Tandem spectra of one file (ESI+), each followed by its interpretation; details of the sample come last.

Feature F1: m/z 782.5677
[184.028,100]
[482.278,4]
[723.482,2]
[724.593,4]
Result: Tentative composition C44H81NO8P+. Likely class: Glycerophospholipids. Estimated probability 0.81. RT = 17.6 min.
Fragment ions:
- m/z 184.028 C8H9O3P+•

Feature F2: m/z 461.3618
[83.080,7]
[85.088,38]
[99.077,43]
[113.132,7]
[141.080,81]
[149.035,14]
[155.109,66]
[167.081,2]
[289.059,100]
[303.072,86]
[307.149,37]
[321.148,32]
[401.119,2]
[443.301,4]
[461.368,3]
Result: The ion is C29H49O4+. A better scan would help confirm this. Much of the strong signal is not assigned to this ion. RT = 17.9 min

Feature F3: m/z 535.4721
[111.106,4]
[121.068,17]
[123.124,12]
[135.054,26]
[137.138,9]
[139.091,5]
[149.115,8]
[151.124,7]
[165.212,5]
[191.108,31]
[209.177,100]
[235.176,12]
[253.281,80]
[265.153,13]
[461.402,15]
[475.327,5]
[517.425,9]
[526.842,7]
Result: The ion is C34H63O4+. A better scan would help confirm this. RT = 18.0 min

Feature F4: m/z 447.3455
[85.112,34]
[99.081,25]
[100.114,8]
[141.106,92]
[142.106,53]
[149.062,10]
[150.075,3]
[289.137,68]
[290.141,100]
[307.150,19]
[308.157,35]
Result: Tentative composition C28H47O4+. Much of the strong signal is not assigned to this ion. RT = 18.2 min

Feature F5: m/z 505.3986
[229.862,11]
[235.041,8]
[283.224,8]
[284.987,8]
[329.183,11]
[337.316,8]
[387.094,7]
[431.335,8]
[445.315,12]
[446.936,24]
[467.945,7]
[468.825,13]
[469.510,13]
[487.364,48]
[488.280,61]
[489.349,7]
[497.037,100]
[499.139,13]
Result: Tentative composition C30H53N2O4+. A better scan would help confirm this. RT = 18.3 min

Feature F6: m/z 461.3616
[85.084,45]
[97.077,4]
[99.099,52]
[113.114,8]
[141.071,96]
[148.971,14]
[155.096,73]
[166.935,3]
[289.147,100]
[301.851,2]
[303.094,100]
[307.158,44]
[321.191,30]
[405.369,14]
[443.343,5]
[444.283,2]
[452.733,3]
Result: The ion is C29H49O4+. A better scan would help confirm this. Much of the strong signal is not assigned to this ion. RT = 18.3 min

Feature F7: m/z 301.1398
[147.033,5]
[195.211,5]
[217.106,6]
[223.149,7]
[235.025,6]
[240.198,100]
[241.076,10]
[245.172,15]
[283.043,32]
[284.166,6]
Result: The ion is C16H22NaO4+. Another ion of the same compound would help confirm this. RT = 18.6 min

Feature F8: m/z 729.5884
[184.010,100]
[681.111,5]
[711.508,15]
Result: The ion is C41H82N2O6P+. A better scan would help confirm this. RT = 18.7 min

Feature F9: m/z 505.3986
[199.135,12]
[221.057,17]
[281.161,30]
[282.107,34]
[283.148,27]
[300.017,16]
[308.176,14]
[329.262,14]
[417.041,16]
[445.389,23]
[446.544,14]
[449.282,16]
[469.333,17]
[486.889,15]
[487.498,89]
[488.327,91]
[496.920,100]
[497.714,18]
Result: Tentative composition C30H53N2O4+. A better scan would help confirm this. Much of the strong signal is not assigned to this ion. RT = 18.7 min

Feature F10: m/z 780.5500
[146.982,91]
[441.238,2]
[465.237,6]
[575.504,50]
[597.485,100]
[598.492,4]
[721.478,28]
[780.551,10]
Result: C42H80NNaO8P+; most likely C42H80NO8P as [M+Na]+. No structure assigned. Likely class: Glycerophospholipids. Estimated probability 0.83. RT = 18.9 min.
Fragment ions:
- m/z 146.982 C2H5NaO4P+
- m/z 465.237 C23H39NaO6P+
- m/z 575.504 C37H67O4+
- m/z 721.478 C39H71NaO8P+ (loss of C3H9N)
- m/z 780.551 C42H80NNaO8P+ (precursor)

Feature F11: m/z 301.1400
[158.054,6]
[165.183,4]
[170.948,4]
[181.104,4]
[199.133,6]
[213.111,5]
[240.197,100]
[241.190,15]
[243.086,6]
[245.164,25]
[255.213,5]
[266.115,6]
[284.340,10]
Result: The ion is C16H22NaO4+. Another ion of the same compound would help confirm this. RT = 19.1 min

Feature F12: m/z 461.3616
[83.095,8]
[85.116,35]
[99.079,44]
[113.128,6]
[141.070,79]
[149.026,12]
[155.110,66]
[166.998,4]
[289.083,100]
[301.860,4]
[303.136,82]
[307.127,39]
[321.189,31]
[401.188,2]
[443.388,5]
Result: The ion is C29H49O4+. A better scan would help confirm this. Much of the strong signal is not assigned to this ion. RT = 19.1 min

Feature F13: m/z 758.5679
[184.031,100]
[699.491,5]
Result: Tentatively the lipid PC O-34:3;O (C42H80NO8P, [M+H]+). Another ion of the same compound would help confirm this. Estimated probability 0.55. RT = 19.2 min

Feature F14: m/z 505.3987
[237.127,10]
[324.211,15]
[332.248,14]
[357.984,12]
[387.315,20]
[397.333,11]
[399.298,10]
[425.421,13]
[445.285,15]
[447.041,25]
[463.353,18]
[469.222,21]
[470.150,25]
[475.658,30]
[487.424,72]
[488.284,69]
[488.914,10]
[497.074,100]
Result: Tentative composition C30H53N2O4+. A better scan would help confirm this. Much of the strong signal is not assigned to this ion. RT = 19.5 min

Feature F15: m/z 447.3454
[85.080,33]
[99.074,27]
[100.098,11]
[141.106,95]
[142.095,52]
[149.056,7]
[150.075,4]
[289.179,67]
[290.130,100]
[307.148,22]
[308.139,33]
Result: C28H47O4+; most likely C28H46O4 as [M+H]+. No structure assigned. Much of the strong signal is not assigned to this ion. RT = 19.5 min

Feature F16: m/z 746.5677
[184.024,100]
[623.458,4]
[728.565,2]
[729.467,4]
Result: Tentative composition C41H81NO8P+. Estimated probability 0.79. RT = 19.5 min.
Fragment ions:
- m/z 184.024 C7H6NO5+

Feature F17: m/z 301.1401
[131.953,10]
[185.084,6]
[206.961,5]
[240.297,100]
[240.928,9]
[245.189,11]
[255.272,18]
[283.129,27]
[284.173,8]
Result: The ion is C16H22NaO4+. Another ion of the same compound would help confirm this. RT = 19.6 min

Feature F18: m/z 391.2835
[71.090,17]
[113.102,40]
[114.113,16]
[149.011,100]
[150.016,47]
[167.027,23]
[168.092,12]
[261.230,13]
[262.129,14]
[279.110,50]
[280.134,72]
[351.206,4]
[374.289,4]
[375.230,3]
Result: Tentative composition C24H39O4+. A better scan would help confirm this. Much of the strong signal is not assigned to this ion. RT = 19.8 min

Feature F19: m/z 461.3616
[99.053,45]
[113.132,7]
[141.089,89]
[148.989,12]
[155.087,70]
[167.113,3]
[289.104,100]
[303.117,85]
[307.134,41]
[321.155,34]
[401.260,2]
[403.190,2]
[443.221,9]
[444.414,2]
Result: The ion is C29H49O4+. A better scan would help confirm this. Much of the strong signal is not assigned to this ion. RT = 19.9 min

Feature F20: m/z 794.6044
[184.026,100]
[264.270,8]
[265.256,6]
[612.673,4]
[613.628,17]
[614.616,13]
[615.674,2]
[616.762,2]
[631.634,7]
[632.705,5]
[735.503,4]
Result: Tentative composition C46H85NO7P+. RT = 20.0 min

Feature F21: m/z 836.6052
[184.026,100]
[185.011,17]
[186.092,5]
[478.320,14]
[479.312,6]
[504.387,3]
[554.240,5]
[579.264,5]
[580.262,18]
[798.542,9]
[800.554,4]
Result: Tentative composition C48H85NO8P+. The selected precursor is its M+2 isotope peak. RT = 20.2 min

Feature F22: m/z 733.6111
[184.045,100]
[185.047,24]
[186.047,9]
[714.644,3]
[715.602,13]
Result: Tentative composition C42H86O7P+. A better scan would help confirm this. RT = 20.3 min

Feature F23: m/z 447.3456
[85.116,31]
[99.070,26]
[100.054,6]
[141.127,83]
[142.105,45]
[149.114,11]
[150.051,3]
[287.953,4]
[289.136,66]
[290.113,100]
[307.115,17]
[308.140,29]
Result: Tentative composition C28H47O4+. Much of the strong signal is not assigned to this ion. RT = 20.3 min

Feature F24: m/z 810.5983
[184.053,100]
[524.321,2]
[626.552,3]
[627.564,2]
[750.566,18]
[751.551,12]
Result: The ion is C46H85NO8P+. RT = 20.5 min

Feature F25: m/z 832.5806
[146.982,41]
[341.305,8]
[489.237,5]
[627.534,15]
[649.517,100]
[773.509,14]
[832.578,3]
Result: Tentatively the lipid PC 38:4 (C46H84NO8P, [M+Na]+). Estimated probability 0.50. RT = 20.6 min.
Fragment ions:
- m/z 146.982 C2H5NaO4P+
- m/z 341.305 C21H41O3+
- m/z 489.237 C25H39NaO6P+
- m/z 773.509 C43H75NaO8P+ (loss of C3H9N)
- m/z 832.578 C46H84NNaO8P+ (precursor)

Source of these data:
Acquired on: LTQ Velos ETD
Method: lipidomics LC-MS/MS positive mode
Run type: pooled QC
Study: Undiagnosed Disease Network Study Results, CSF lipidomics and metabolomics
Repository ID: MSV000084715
